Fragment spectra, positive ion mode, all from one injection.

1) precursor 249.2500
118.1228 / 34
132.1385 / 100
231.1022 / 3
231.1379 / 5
Formula: undetermined. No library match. RT = 25.5 min

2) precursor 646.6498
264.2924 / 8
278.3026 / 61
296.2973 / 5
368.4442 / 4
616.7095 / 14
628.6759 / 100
Tentative composition C43H84NO2+. A better scan would help confirm this. Much of the strong signal is not assigned to this ion. RT = 25.6 min

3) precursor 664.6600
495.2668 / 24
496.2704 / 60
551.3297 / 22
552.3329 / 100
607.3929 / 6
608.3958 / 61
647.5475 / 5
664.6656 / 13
Tentative composition C43H86NO3+. Much of the strong signal is not assigned to this ion. RT = 25.6 min

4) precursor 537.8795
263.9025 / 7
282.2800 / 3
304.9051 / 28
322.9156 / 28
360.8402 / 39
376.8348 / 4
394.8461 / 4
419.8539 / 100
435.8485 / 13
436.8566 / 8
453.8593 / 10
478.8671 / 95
Likely inorganic or metal-containing ion. (p = 0.80). RT = 25.7 min

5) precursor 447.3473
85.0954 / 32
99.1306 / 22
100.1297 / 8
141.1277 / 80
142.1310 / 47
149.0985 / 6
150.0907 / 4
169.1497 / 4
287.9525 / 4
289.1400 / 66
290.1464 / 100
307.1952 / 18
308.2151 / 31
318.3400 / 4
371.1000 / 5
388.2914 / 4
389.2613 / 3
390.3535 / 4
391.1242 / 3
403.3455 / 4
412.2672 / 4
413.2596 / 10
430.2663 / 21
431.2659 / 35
Tentative composition C28H47O4+. Much of the strong signal is not assigned to this ion. RT = 25.7 min

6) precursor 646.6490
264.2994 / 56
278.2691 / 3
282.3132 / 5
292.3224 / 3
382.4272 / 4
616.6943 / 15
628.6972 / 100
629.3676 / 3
The ion is C43H84NO2+. A better scan would help confirm this. Much of the strong signal is not assigned to this ion. RT = 25.8 min

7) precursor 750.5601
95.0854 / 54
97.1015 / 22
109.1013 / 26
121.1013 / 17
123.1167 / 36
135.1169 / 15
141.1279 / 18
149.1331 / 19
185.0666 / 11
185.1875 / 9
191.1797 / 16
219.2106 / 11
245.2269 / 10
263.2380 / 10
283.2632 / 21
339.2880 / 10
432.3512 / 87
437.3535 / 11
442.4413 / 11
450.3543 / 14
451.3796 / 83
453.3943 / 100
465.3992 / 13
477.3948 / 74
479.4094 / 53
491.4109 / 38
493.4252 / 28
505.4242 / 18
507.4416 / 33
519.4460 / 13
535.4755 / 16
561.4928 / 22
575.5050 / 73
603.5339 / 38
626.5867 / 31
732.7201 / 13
Low-mass fragments fit 149.1331 C11H17+, 141.1279 C9H17O+, 135.1169 C10H15+, 123.1167 C9H15+, 121.1013 C9H13+, 109.1013 C8H13+, 97.1015 C7H13+, 95.0854 C7H11+. Formula: undetermined. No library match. RT = 25.8 min

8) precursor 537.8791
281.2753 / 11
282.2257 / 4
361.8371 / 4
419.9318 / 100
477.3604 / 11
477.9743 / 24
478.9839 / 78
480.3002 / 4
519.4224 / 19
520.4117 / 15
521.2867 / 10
Likely inorganic or metal-containing ion. A better scan would help confirm this. (p = 0.78). RT = 25.9 min

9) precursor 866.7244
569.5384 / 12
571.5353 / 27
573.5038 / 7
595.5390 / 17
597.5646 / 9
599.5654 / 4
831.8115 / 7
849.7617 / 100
Tentative composition C55H96NO6+. A better scan would help confirm this. Much of the strong signal is not assigned to this ion. RT = 26.0 min

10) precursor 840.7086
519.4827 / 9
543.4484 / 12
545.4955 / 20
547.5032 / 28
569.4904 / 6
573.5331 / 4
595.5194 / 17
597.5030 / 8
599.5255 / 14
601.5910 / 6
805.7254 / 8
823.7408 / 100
Tentative composition C53H94NO6+. A better scan would help confirm this. RT = 26.0 min

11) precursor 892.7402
595.5041 / 24
597.4836 / 41
599.5244 / 5 (C36H71O6+)
857.7164 / 7
875.7343 / 100 (C57H97NO5+•)
892.7370 / 5 (C57H98NO6+ (precursor))
Tentative composition C57H98NO6+. (p = 0.64). RT = 26.1 min

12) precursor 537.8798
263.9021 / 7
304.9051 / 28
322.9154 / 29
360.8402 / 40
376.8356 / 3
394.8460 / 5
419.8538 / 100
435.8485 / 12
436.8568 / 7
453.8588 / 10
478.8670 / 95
Likely inorganic or metal-containing ion. (p = 0.80). RT = 26.1 min

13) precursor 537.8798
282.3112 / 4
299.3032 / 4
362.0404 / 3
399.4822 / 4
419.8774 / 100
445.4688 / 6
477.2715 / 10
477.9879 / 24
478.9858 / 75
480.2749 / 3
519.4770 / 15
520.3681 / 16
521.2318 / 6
Likely inorganic or metal-containing ion. A better scan would help confirm this. (p = 0.78). RT = 26.1 min

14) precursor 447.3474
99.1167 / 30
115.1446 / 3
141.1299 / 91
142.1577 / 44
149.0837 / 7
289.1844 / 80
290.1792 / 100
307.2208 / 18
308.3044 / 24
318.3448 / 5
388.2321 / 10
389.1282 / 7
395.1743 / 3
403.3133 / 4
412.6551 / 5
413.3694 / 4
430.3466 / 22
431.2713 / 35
Tentative composition C28H47O4+. Much of the strong signal is not assigned to this ion. RT = 26.2 min

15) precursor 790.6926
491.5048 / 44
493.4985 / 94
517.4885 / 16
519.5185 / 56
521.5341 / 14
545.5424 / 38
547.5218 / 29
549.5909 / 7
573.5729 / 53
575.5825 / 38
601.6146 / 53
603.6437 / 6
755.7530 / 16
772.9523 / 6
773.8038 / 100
Tentative composition C49H92NO6+. RT = 26.2 min

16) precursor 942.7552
269.2534 / 3
311.2480 / 3
335.2863 / 4
337.3091 / 16 (C22H41O2+)
571.5479 / 3
595.5623 / 12
597.5494 / 73 (C40H71NO2+•)
599.5729 / 9
619.5665 / 4 (C40H75O4+)
621.5854 / 88 (C43H75NO+•)
623.6028 / 60 (C43H77NO+•)
625.6087 / 4
645.5629 / 18 (C45H73O2+)
647.5964 / 22 (C42H79O4+)
649.6268 / 4 (C46H81O+)
671.5837 / 3
883.0317 / 3
907.8951 / 7
925.1827 / 9
925.8847 / 100
Tentative composition C61H100NO6+. (p = 0.56). RT = 26.2 min

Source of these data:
Organism: Homo sapiens
Instrument: LTQ Velos ETD
Clinical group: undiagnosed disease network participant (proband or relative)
Method: LC-MS/MS lipidomics positive mode
Material: blood plasma
Study: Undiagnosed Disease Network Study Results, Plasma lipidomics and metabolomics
